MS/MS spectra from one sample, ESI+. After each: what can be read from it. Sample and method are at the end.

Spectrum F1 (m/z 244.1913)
+ (0-10%): 123.0766	198.1860 [C12H24NO+ loss of CH2O2] | ++ (10-30%): 86.0230 [C3H4NO2+]	124.1214	156.1706	165.1534	183.1444	185.1649	198.2066	202.1782 | +++ (30-70%): 81.0694 [C6H9+]	123.1174 [C9H15+]	174.1872 | ++++ (70-100%): 184.1685 [C11H22NO+ loss of C2H4O2]
Tentative composition C13H26NO3+. This scan alone may not settle the call. Confidence 0.80. Observed at 217 s.
Candidates for C13H25NO3 [M+H]+, with the chance of each: 11-acetamidoundecanoic acid, CC(=O)NCCCCCCCCCCC(=O)O: 0.13; none of these: 0.87

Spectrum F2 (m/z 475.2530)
+ (0-10%): 89.0575	121.1012 [C9H13+]	131.0830	173.1316 [C13H17+]	403.1048	428.1779 | ++ (10-30%): 79.0554	81.0698 [C6H9+]	105.0691 [C8H9+]	107.0851 [C8H11+]	109.0993	117.0705 [C9H9+]	120.0898	147.1162 [C11H15+]	149.0197	176.1519	215.1790 [C16H23+]	277.0056	278.0102	293.2126 [C18H29O3+]	295.0217	295.1875	353.2319 [C20H33O5+]	387.1522	406.1570	424.1783 | +++ (30-70%): 91.0539 [C7H7+]	95.0859 [C7H11+]	119.0842	133.0992	233.1894 [C16H25O+]	235.1700 [C15H23O2+]	405.1610	423.1700	473.1451 | ++++ (70-100%): 175.1486 [C13H19+]
Tentative composition C23H39O10+. This scan alone may not settle the call. Confidence 0.71. Observed at 214 s.

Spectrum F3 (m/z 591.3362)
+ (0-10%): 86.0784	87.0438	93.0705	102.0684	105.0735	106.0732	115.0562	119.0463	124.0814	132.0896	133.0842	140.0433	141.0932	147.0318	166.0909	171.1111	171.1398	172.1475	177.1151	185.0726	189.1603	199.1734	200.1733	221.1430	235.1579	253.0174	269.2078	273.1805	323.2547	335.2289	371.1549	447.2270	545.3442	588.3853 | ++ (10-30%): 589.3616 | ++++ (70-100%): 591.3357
By mass alone: 93.0705 C7H9+, 87.0438 C4H7O2+. Observed at 216 s.

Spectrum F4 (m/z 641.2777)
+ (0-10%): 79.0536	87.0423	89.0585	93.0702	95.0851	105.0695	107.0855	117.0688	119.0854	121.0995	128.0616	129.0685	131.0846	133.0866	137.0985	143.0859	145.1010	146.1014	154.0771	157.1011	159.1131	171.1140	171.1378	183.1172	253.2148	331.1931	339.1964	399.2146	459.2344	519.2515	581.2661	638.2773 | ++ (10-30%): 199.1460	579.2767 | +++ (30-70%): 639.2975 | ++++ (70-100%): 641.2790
By mass alone: 157.1011 C12H13+, 143.0859 C11H11+, 133.0866 C6H13O3+, 131.0846 C10H11+, 119.0854 C9H11+, 95.0851 C7H11+, 89.0585 C4H9O2+, 79.0536 C6H7+. Observed at 208 s.

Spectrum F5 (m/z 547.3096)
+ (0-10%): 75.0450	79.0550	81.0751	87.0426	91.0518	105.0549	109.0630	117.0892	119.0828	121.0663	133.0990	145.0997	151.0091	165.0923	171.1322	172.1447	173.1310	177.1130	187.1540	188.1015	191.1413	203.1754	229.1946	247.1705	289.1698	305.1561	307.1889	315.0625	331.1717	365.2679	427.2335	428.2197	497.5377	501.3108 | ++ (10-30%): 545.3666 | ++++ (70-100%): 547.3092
By mass alone: 105.0549 C4H9O3+, 79.0550 C6H7+, 75.0450 C3H7O2+. Observed at 217 s.

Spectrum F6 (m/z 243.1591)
+ (0-10%): 79.0549 [C6H7+]	82.0724	83.0847 [C6H11+]	93.0691 [C7H9+]	95.0841	121.1009 [C9H13+]	127.0999	141.0925	141.1253	184.0297	184.1706	243.1596 [C13H23O4+ precursor] | ++ (10-30%): 124.1210	126.1003	182.1656	183.1486 | +++ (30-70%): 81.0706 [C6H9+] | ++++ (70-100%): 123.1169 [C9H15+]
Ion C13H23O4+, likely [M+H]+ of C13H22O4; structure open. This scan alone may not settle the call. Confidence 0.88. Observed at 208 s.

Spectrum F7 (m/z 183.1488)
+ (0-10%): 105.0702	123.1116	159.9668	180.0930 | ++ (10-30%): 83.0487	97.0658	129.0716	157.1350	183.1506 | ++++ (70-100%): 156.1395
The ion is C10H19N2O+. This scan alone may not settle the call. Observed at 218 s.

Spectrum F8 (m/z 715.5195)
+ (0-10%): 95.0849 [C7H11+]	99.0799 [C6H11O+]	103.0392 [C4H7O3+]	118.0930	131.0875	142.0758	143.0841	145.0936	157.1010 [C12H13+]	161.0852	161.1285	173.1264	177.1166	199.1223	215.1610	234.1742	255.0875 [C12H15O6+]	292.2159	297.1780	299.1964	309.2261 [C15H33O6+]	349.2554	357.2059 [C22H29O4+]	357.4169	378.9253	383.0950	413.2193	419.2521	533.2632 | ++ (10-30%): 89.0601 [C4H9O2+]	101.0944	133.0869	233.1748 [C12H25O4+]	713.3315 | +++ (30-70%): 175.1333 [C9H19O3+] | ++++ (70-100%): 117.0907 [C6H13O2+]
Likely PPG (12), CC(O)COC(C)COC(C)COC(C)COC(C)COC(C)COC(C)COC(C)COC(C)COC(C)COC(C)COC(C)CO (C36H74O13, [M+H]+). Class: Organooxygen compounds. Confidence 0.83. Observed at 210 s.
Candidates for C36H74O13 [M+H]+, with the chance of each: PPG (12), CC(O)COC(C)COC(C)COC(C)COC(C)COC(C)COC(C)COC(C)COC(C)COC(C)COC(C)COC(C)CO: 0.83; none of these: 0.17

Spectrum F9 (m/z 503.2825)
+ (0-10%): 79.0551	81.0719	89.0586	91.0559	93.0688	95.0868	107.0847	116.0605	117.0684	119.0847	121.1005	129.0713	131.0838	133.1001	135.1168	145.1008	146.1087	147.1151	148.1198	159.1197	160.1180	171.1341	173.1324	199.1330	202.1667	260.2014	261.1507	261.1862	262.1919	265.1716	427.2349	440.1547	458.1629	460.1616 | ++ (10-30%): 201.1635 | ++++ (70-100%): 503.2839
By mass alone: 173.1324 C13H17+, 145.1008 C11H13+, 135.1168 C10H15+, 121.1005 C9H13+, 119.0847 C9H11+, 107.0847 C8H11+, 89.0586 C4H9O2+, 79.0551 C6H7+. Candidate ion formulas, none certain: C23H44NaO10+ (score 0.14, explains 77%). Observed at 219 s.

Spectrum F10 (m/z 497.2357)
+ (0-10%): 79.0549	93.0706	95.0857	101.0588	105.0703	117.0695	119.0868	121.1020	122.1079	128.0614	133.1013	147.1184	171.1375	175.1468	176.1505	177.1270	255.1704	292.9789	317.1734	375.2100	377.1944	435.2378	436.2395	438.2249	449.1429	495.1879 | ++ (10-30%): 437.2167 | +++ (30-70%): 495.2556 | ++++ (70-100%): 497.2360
Tentative composition C23H38NaO10+. Observed at 213 s.

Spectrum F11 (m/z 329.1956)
+ (0-10%): 81.0695 [C6H9+]	91.0549	95.0843	98.9830	109.1006 [C8H13+]	111.0798	119.0857 [C9H11+]	133.1007 [C10H13+]	147.1189	190.1675	207.1729	209.1584 | ++ (10-30%): 79.0542 [C6H7+]	93.0697 [C7H9+]	107.0857 [C8H11+]	121.1018 [C9H13+]	150.1376	189.1635 [C14H21+] | ++++ (70-100%): 149.1325 [C11H17+]
Ion C17H29O6+, likely [M+H]+ of C17H28O6; structure open. Class: Carboxylic acids and derivatives. Confidence 0.87. Observed at 210 s.

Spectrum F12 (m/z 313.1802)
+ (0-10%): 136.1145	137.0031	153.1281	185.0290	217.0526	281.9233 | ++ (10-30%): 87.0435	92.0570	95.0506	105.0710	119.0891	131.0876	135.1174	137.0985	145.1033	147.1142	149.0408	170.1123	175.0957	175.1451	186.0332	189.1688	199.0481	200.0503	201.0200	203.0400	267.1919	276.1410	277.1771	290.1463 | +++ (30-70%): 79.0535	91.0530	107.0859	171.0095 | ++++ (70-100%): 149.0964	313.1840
By mass alone: 153.1281 C10H17O+, 149.0964 C10H13O+, 135.1174 C10H15+, 107.0859 C8H11+, 87.0435 C4H7O2+, 79.0535 C6H7+. Observed at 211 s.

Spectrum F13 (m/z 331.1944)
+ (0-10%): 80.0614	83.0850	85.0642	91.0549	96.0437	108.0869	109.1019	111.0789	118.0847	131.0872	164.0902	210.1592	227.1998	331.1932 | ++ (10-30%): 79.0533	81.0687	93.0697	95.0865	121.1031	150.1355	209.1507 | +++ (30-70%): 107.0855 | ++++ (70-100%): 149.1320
By mass alone: 149.1320 C11H17+, 109.1019 C8H13+, 107.0855 C8H11+, 95.0865 C7H11+, 93.0697 C7H9+, 91.0549 C7H7+, 83.0850 C6H11+. Observed at 207 s.

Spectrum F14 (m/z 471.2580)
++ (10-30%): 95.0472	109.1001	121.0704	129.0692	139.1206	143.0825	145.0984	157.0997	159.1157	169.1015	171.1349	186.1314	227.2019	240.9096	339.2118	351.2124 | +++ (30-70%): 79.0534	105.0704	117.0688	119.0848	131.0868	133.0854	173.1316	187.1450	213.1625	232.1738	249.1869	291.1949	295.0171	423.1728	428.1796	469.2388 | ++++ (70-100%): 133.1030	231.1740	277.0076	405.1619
Tentative composition C24H39O9+. Observed at 208 s.

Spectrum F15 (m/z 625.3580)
+ (0-10%): 85.1013 [C6H13+]	89.0590	92.0583	93.0693	105.0665	125.9955	133.0853	159.0091	171.0115 [C7H7O3S+]	177.0219 [C6H9O4S+]	177.1195	199.0371	215.9138	243.9370	296.1715	333.1803	333.2031	349.2003	351.9581	353.9436	354.2024	443.1494	539.9962	622.4092	623.0326 | ++ (10-30%): 119.0840	295.1723 [C17H27O2S+]	314.1877	332.1948	531.3452	622.0296 | +++ (30-70%): 91.0541 [C7H7+]	313.1831 [C17H29O3S+] | ++++ (70-100%): 331.1930 [C17H31O4S+]
Tentative composition C34H57O6S2+. Class: Benzene and substituted derivatives. Confidence 0.89. Observed at 210 s.

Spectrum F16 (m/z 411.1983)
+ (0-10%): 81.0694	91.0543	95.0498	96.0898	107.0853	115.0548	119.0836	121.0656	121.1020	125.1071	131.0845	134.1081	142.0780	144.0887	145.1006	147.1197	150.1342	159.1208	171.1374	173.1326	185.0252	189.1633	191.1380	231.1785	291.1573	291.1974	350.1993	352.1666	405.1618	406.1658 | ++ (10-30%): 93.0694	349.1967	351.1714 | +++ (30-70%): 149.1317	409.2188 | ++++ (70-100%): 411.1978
Ion C19H32NaO8+, likely [M+Na]+ of C19H32O8; structure open. Observed at 210 s.

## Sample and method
MS platform: maXis
Run type: blank
Project: AMG 500 09202016
